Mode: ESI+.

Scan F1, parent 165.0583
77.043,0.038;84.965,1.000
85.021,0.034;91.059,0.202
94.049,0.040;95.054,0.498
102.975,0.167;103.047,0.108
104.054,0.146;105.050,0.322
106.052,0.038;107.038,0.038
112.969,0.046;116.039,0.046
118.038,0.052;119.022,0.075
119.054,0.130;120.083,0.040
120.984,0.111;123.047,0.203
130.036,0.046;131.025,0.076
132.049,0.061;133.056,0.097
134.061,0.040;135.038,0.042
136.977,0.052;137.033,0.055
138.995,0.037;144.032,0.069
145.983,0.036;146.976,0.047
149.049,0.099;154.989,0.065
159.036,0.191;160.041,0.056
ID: Likely inorganic or metal-containing ion. A better scan would help confirm this. (p = 0.73). tR 29 s.

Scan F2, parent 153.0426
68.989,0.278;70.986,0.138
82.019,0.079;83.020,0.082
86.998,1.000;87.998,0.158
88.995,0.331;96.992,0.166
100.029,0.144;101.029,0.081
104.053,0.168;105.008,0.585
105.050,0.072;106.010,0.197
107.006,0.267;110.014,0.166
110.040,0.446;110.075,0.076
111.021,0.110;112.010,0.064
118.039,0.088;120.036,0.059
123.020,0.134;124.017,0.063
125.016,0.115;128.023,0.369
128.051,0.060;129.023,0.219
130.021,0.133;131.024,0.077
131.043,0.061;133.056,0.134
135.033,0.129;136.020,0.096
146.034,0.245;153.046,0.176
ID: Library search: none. Formula: undetermined. Precursor loses H2O to 135.033. tR 29 s.

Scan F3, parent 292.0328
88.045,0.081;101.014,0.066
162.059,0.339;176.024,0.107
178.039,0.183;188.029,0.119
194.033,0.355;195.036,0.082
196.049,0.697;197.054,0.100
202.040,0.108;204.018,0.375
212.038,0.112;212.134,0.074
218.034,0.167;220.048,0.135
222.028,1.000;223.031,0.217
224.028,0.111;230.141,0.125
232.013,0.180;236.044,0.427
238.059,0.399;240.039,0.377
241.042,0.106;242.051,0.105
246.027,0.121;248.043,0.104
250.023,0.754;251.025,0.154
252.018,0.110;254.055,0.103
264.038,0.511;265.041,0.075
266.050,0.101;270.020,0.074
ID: Probably not a sample metabolite as such: calcium adduct ion, CaC12H14NO3S+. (p = 0.84). tR 31 s.

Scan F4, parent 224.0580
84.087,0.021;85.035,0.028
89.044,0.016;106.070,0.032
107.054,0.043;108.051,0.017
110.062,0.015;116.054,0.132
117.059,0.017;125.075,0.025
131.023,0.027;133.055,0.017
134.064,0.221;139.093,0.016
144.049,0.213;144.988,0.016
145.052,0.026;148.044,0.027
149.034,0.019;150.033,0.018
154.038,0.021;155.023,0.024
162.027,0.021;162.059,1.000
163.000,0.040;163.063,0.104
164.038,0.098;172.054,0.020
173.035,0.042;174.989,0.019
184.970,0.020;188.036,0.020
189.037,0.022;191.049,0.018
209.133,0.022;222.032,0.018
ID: Ion formula probably C10H10NO5+. A better scan would help confirm this. Much of the strong signal is not assigned to this ion. tR 33 s.

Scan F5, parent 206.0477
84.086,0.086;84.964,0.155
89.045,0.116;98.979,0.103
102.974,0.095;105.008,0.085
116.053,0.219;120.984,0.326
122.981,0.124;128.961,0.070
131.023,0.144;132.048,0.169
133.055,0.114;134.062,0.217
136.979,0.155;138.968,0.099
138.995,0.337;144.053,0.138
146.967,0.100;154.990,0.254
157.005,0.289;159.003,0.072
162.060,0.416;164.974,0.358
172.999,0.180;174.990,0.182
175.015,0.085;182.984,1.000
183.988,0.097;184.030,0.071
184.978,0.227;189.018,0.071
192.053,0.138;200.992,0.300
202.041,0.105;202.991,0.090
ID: Ion formula probably C7H12NO4S+. A better scan would help confirm this. Much of the strong signal is not assigned to this ion. tR 34 s.

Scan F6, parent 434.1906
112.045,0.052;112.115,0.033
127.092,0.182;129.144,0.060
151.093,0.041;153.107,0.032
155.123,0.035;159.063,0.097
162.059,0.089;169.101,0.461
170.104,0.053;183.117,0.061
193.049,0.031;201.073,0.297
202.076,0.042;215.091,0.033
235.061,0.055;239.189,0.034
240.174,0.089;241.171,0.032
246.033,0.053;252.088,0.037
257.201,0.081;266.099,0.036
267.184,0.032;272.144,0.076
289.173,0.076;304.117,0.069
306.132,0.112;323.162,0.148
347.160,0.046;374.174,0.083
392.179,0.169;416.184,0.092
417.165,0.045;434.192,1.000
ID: Ion C17H32N5O4S2+, likely [M+H]+ of C17H31N5O4S2; structure open. (p = 0.83). tR 42 s.
Peak assignments: 162.059: C6H12NO2S+; 169.101: C13H13+; 183.117: C14H15+; 215.091: C14H15S+; 239.189: C12H23N4O+ loss of C5H9NO3S2; 241.171: C16H21N2+ loss of CH11N3O4S2; 267.184: C13H23N4O2+ loss of C4H9NO2S2; 289.173: C12H25N4O2S+ loss of C5H7NO2S; 304.117: C12H22N3O2S2+ loss of C5H10N2O2; 306.132: C12H24N3O2S2+ loss of C5H8N2O2; 323.162: C12H27N4O2S2+ loss of C5H5NO2; 347.160: C14H27N4O2S2+ loss of C3H5NO2; 392.179: C15H30N5O3S2+ loss of C2H2O; 416.184: C17H30N5O3S2+ loss of H2O; 417.165: C17H29N4O4S2+ loss of NH3; 434.192: C17H32N5O4S2+ (precursor)

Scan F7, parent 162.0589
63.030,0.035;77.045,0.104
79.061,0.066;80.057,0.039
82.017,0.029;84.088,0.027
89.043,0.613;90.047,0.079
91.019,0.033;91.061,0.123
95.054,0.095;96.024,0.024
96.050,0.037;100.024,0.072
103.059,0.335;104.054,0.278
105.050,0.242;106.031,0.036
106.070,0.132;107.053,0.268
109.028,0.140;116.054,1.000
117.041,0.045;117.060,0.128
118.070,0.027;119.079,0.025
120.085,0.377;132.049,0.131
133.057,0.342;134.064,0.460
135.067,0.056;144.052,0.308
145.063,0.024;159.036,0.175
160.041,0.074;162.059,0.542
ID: Ion formula probably C6H12NO2S+. A better scan would help confirm this. (p = 0.86). tR 43 s.
Peak assignments: 89.043: C4H9S+ loss of C2H3NO2; 103.059: C5H11S+ loss of CHNO2; 104.054: C4H10NS+ loss of C2H2O2; 106.070: C4H12NS+ loss of C2O2; 107.053: C4H11OS+ loss of C2HNO; 116.054: C5H10NS+ loss of CH2O2; 132.049: C5H10NOS+ loss of CH2O; 134.064: C5H12NOS+ loss of CO; 162.059: C6H12NO2S+ (precursor)

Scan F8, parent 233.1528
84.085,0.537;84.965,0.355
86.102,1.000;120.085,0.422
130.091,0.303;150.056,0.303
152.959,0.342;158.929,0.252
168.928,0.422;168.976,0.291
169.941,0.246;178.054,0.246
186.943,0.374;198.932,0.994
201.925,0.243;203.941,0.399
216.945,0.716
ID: Ion formula probably C10H21N2O4+. A better scan would help confirm this. Much of the strong signal is not assigned to this ion. tR 53 s.

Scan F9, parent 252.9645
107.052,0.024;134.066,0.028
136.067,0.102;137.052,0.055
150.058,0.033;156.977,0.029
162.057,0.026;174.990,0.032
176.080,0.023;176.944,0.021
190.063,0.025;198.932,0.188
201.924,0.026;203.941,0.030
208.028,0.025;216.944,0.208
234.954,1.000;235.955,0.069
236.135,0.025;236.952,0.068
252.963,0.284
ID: Likely inorganic or metal-containing ion. (p = 0.80). tR 56 s.

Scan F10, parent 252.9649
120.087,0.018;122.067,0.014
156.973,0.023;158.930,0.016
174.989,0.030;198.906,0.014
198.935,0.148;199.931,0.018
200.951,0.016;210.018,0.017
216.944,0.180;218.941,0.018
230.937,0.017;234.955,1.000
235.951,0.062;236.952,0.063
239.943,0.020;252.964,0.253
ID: Likely inorganic or metal-containing ion. (p = 0.80). tR 80 s.

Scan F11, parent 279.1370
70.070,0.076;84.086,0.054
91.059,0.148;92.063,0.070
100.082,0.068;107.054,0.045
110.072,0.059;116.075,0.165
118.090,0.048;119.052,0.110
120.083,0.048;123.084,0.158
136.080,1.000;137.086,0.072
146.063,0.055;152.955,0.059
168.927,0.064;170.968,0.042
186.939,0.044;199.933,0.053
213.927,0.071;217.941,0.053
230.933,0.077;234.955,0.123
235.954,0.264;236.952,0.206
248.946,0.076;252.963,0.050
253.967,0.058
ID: Ion formula probably C14H19N2O4+. A better scan would help confirm this. Much of the strong signal is not assigned to this ion. tR 90 s.

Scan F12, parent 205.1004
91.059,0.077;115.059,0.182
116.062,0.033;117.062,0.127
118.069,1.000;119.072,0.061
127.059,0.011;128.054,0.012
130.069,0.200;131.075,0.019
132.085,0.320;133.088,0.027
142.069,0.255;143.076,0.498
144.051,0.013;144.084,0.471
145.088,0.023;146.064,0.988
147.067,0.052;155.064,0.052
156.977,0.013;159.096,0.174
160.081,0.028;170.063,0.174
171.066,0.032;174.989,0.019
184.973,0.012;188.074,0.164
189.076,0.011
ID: Ion C11H13N2O2+, likely [M+H]+ of C11H12N2O2; structure open. Much of the strong signal is not assigned to this ion. tR 93 s.

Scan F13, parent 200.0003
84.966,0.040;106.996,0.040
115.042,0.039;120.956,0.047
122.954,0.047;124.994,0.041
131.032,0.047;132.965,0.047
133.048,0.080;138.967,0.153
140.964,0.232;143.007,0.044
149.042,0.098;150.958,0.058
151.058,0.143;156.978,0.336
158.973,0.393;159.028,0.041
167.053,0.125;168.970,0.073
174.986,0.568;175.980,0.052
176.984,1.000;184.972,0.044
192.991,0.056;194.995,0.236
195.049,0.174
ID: Likely inorganic or metal-containing ion. (p = 0.80). tR 94 s.

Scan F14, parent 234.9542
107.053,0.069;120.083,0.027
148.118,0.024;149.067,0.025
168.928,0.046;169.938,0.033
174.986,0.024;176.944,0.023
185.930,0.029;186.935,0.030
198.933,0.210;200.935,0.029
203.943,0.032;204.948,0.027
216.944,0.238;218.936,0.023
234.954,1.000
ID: Likely inorganic or metal-containing ion. (p = 0.80). tR 97 s.

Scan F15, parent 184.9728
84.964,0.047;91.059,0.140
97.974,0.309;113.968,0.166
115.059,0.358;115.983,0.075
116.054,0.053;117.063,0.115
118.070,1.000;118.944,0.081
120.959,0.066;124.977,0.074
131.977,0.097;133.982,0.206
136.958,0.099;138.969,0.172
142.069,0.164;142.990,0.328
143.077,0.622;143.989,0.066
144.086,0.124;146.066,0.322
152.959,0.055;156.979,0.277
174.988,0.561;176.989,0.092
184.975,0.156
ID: Likely inorganic or metal-containing ion. A better scan would help confirm this. (p = 0.73). tR 105 s.

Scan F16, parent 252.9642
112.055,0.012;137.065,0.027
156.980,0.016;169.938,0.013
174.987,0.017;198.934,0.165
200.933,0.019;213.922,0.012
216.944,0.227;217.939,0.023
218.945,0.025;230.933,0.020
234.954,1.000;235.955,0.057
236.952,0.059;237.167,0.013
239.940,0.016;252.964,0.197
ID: Likely inorganic or metal-containing ion. (p = 0.80). tR 112 s.

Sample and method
Source: Mus musculus
Acquired on: impact
Study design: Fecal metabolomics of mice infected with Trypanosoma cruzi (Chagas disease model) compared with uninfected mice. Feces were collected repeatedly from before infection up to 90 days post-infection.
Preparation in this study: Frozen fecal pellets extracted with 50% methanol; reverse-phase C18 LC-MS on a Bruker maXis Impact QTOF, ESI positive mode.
Sample: health: Chagas disease (infected); time: day 10 post-infection; method: LC-MS C18 positive ESI, maXis Impact; infection phase: post; latitude and longitude as deposited: 32.84 N, 117.26 W; treatment: Trypanosoma cruzi infection (CL+Luc); extract: 50% methanol; material: feces
MassIVE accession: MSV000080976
